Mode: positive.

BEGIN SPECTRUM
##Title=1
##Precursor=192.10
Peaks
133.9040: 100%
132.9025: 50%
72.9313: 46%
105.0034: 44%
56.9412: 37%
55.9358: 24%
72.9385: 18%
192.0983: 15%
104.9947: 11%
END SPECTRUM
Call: Likely inorganic or metal-containing ion. This scan alone may not settle the call. (p = 0.78). Retention time: 7.8 min.

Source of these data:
Species: Mus musculus
Mass spectrometer: ABI Sciex 5600 TripleTOF
Treatment: none (chow diet)
Material: serum
Genotype: Ahr heterozygous (Ahr+/-)
This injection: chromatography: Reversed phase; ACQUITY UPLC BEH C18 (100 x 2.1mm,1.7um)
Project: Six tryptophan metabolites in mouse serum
